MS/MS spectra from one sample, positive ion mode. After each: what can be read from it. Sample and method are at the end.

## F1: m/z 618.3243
618.328 109 "C29H44N7O8+ precursor" | 600.136 75 | 572.145 58 | 487.230 249 "C23H31N6O6+" | 470.185 48 | 462.141 86 | 459.237 202 | 458.146 58 | 442.208 69 "C22H28N5O5+" | 441.227 61 | 414.036 97 | 388.162 500 "C18H22N5O5+" | 385.188 85 "C20H25N4O4+" | 343.179 44 | 342.047 45 | 331.140 98 | 301.129 66 | 298.155 72 "C17H20N3O2+" | 298.057 52 | 270.159 53 "C16H20N3O+" | 261.135 40 "C13H17N4O2+" | 248.928 51 | 244.108 161 "C13H14N3O2+" | 227.175 72 "C12H23N2O2+" | 199.180 51 "C11H23N2O+" | 199.107 70 "C9H15N2O3+" | 187.086 145 "C11H11N2O+" | 159.092 999 "C10H11N2+" | 157.097 78 "C7H13N2O2+" | 145.061 68 "C5H9N2O3+" | 130.065 142 "C9H8N+" | 129.102 113 "C6H13N2O+" | 120.081 54 "C8H10N+" | 86.097 201 "C5H12N+"
ID: Ion formula probably C29H44N7O8+. (p = 0.84). tR 5.0 min.

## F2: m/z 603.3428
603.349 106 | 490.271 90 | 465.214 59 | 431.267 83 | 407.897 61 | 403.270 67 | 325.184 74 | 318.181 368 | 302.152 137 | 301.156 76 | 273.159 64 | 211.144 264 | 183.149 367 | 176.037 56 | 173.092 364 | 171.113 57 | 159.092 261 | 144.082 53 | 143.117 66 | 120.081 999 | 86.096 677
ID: Tentative formulas, best first: C36H47N2O6+ (97% of fragment height). By mass alone: 173.092 C7H13N2O3+, 159.092 C10H11N2+, 144.082 C10H10N+, 120.081 C8H10N+, 86.096 C5H12N+. Possible markers: 159.092 (tryptophan immonium), 120.081 (phenylalanine immonium), 86.096 (leucine or isoleucine immonium). tR 5.0 min.

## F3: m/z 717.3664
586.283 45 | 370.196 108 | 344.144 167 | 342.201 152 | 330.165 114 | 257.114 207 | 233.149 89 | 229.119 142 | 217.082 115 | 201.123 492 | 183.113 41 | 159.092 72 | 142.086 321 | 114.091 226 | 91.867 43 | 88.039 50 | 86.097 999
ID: Tentative formulas, best first: C30H57N2O17+ (90% of fragment height). By mass alone: 159.092 C10H11N2+, 142.086 C7H12NO2+, 114.091 C6H12NO+, 86.097 C5H12N+. Possible markers: 86.097 (leucine or isoleucine immonium). tR 5.1 min.

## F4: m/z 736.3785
736.377 999 "C36H50N9O8+ precursor" | 621.349 533 | 493.157 63 "C22H21N8O6+" | 343.187 83 | 326.160 195 | 309.135 143 "C17H17N4O2+" | 302.114 157 | 284.103 102 "C15H14N3O3+" | 274.118 212 "C14H16N3O3+" | 259.155 128 "C14H19N4O+" | 246.034 66 | 246.009 79 | 187.086 83 "C9H9N5+•" | 170.059 79 "C11H8NO+" | 162.897 56 | 159.091 217 "C10H11N2+" | 143.045 145 "C5H7N2O3+" | 132.081 112 "C9H10N+" | 130.065 134 "C9H8N+" | 127.119 52 | 120.081 156 "C8H10N+" | 116.987 55 | 112.087 155 "C5H10N3+" | 86.097 140 "C5H12N+"
ID: C36H50N9O8+; most likely C36H49N9O8 as [M+H]+. No structure assigned. Likely class: Polypeptides. (p = 0.99). tR 5.2 min.

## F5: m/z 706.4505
706.447 999 "C33H61N7NaO8+ precursor" | 593.364 237 | 589.702 38 | 547.360 69 | 543.720 36 | 480.278 190 | 464.919 34 | 434.270 70 | 381.210 202 | 335.206 45 | 247.044 32 | 228.134 68 "C10H18N3O3+" | 227.103 37 | 211.106 48 "C8H16N2NaO3+" | 159.092 49 "C10H11N2+" | 142.061 36 "C5H8N3O2+" | 88.032 31 | 86.097 52 "C5H12N+" | 82.883 31 | 80.987 34
ID: C33H61N7NaO8+; most likely C33H61N7O8 as [M+Na]+. No structure assigned. Likely class: Carboxylic acids and derivatives. Another ion of the same compound would help confirm this. (p = 0.85). tR 5.2 min.

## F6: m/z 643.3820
643.373 164 | 549.733 50 | 439.220 49 "C20H31N4O7+" | 433.243 103 "C22H33N4O5+" | 324.228 171 "C17H30N3O3+" | 320.160 999 "C16H22N3O4+" | 300.155 110 "C13H22N3O5+" | 296.196 90 | 267.158 50 "C15H23O4+" | 229.118 59 "C10H17N2O4+" | 223.108 116 "C11H15N2O3+" | 211.144 817 "C11H19N2O2+" | 201.123 111 "C9H17N2O3+" | 183.149 713 "C10H19N2O+" | 155.082 292 "C7H11N2O2+" | 127.086 55 "C6H11N2O+" | 120.081 57 "C8H10N+" | 86.096 304 "C5H12N+"
ID: Ion formula probably C33H51N6O7+. This spectrum alone may not be enough to confirm it. (p = 0.53). tR 5.4 min.

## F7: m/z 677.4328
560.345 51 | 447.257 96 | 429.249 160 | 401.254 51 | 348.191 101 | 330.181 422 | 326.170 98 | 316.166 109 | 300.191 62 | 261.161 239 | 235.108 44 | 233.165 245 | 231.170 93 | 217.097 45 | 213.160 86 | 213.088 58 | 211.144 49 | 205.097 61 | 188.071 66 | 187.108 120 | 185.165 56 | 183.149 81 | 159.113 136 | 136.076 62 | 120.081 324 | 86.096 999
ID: By mass alone: 120.081 C8H10N+, 86.096 C5H12N+. Possible markers: 120.081 (phenylalanine immonium), 86.096 (leucine or isoleucine immonium). tR 5.4 min.

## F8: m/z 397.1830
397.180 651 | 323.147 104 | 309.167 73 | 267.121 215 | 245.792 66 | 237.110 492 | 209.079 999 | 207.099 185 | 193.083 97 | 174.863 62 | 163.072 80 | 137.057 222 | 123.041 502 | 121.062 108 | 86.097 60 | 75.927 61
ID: Tentative formulas, best first: C18H30NaO8+ (84% of fragment height). If right, neutral C18H30O8, [M+Na]+. Under C18H30NaO8+: fragments: 323.147 C15H24NaO6+, 309.167 C15H26NaO5+, 267.121 C12H20NaO5+, 237.110 C11H18NaO4+, 209.079 C9H14NaO4+, 207.099 C10H16NaO3+, 193.083 C9H14NaO3+, 163.072 C8H12NaO2+, 137.057 C6H10NaO2+, 123.041 C5H8NaO2+, 121.062 C6H10NaO+. tR 5.5 min.

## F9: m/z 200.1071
200.107 844 "C13H14NO+ precursor" | 183.080 100 "C13H11O+ (NH3 lost)" | 182.097 999 "C13H12N+ (H2O lost)" | 176.972 44 | 167.073 108 "C12H9N+•" | 165.070 123 "C13H9+ (H2O + NH3 lost)" | 158.961 139 | 155.086 70 "C12H11+ (CH3NO lost)" | 153.956 82 | 146.961 225 | 146.073 58 | 145.065 495 "C10H9O+ (C3H5N lost)" | 135.945 146 | 128.951 376 | 125.961 52 | 117.070 142 "C9H9+ (C4H5NO lost)" | 107.950 54 | 90.977 43 | 88.968 91
ID: C13H14NO+; most likely C13H13NO as [M+H]+. No structure assigned. (p = 0.87). tR 5.7 min.
Candidates for C13H13NO [M+H]+, with the chance of each: 2-(1-oxo-3,4-dihydro-2H-naphthalen-2-yl)propanenitrile, CC(C#N)C1CCc2ccccc2C1=O: 0.34; 3-(1-oxo-3,4-dihydro-2H-naphthalen-2-yl)propanenitrile, N#CCCC1CCc2ccccc2C1=O: 0.12; N#CCC1CCCc2ccccc2C1=O: 0.05; 3-(2-methyl-3-oxo-1H-inden-2-yl)propanenitrile, CC1(CCC#N)Cc2ccccc2C1=O: 0.05; not listed: 0.44

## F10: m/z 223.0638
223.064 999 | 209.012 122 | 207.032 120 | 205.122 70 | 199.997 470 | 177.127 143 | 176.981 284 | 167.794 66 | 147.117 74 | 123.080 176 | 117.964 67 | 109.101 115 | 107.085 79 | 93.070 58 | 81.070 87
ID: By mass alone: 107.085 C8H11+, 93.070 C7H9+, 81.070 C6H9+. tR 6.7 min.

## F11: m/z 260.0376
260.038 999 "C13H10NO3S+ precursor" | 245.013 16 | 232.043 280 "C12H10NO2S+ (CO lost)" | 230.028 14 | 225.112 20 | 218.027 61 "C11H8NO2S+ (C2H2O lost)" | 204.048 33 "C11H10NOS+ (C2O2 lost)" | 200.016 32 "C11H6NOS+ (C2H4O2 lost)" | 199.063 27 | 197.116 14 | 190.032 281 "C10H8NOS+ (C3H2O2 lost)" | 189.024 20 | 185.080 23 | 183.102 38 | 179.107 18 | 172.953 13 | 172.022 24 "C10H6NS+ (C3H4O3 lost)" | 169.085 14 | 167.070 22 | 165.091 16 | 146.060 14 "C9H8NO+" | 137.096 35 | 136.836 12 | 125.060 14 | 123.080 35 | 115.075 14 | 113.060 24 | 109.901 12 | 109.101 28 | 109.065 14 | 99.044 16 | 97.065 30 | 95.086 35 | 91.054 19 "C7H7+"
ID: C13H10NO3S+; most likely C13H9NO3S as [M+H]+. No structure assigned. (p = 0.81). tR 6.8 min.

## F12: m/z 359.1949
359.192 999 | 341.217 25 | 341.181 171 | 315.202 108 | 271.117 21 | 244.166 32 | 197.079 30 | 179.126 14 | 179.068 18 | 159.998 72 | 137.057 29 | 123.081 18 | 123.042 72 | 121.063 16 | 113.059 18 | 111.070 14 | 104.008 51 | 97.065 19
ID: By mass alone: 123.081 C8H11O+, 97.065 C6H9O+. tR 7.8 min.

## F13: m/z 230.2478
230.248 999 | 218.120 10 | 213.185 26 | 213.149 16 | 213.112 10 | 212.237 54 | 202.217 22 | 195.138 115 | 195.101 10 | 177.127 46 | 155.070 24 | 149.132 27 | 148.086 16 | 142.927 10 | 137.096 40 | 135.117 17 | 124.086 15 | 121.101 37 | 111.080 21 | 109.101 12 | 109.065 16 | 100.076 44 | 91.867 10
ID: Ion formula probably C14H32NO+. tR 8.1 min.

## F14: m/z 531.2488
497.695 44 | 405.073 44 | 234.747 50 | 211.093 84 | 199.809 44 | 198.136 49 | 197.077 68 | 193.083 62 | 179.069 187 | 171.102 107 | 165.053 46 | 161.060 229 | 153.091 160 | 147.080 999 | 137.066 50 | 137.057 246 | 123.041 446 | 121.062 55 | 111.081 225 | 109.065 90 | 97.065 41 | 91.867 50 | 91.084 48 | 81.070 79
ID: By mass alone: 171.102 C9H15O3+, 111.081 C7H11O+, 109.065 C7H9O+, 81.070 C6H9+. tR 8.2 min.

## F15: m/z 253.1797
253.180 587 "C15H25O3+ precursor" | 235.169 389 "C15H23O2+ (H2O lost)" | 209.190 351 "C14H25O+ (CO2 lost)" | 207.174 768 "C14H23O+ (CH2O2 lost)" | 195.100 485 | 179.068 357 | 175.148 407 "C13H19+ (C2H6O3 lost)" | 165.091 192 "C10H13O2+ (C5H12O lost)" | 161.133 385 "C12H17+ (C3H8O3 lost)" | 151.075 146 "C9H11O2+" | 147.117 132 "C11H15+" | 141.055 258 "C7H9O3+" | 137.132 195 "C10H17+" | 137.096 237 "C9H13O+" | 137.059 601 | 135.117 149 "C10H15+" | 133.101 320 "C10H13+" | 125.060 119 "C7H9O2+" | 123.117 195 "C9H15+" | 123.081 455 "C8H11O+" | 123.042 999 | 121.101 171 "C9H13+" | 121.063 121 | 119.086 484 "C9H11+" | 111.080 229 "C7H11O+" | 109.101 248 "C8H13+" | 109.065 522 "C7H9O+" | 107.086 304 "C8H11+" | 105.070 351 "C8H9+" | 97.065 378 "C6H9O+" | 95.085 790 "C7H11+" | 95.049 170 "C6H7O+" | 93.070 317 "C7H9+" | 91.054 272 "C7H7+" | 81.070 907 "C6H9+" | 79.054 190 "C6H7+"
ID: The ion is C15H25O3+. (p = 0.99). tR 9.4 min.

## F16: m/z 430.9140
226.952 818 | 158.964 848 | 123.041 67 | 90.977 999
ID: Probably not a sample metabolite as such: salt cluster ion, C6H6O12Na7+. (p = 0.84). tR 9.5 min.

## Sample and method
Sample origin: Escherichia coli
MS platform: Q Exactive
Preparation in this study: Extracts of bacterial cultures analysed by LC-MS/MS on a Q Exactive for feature-based molecular networking.
Strain: Nissle
Project: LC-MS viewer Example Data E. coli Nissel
Keywords: LC-MS viewer, Feature-based Molecular Networking, Metabolomics, Test Data, KO Mutant, E. coli Nissel
Accession: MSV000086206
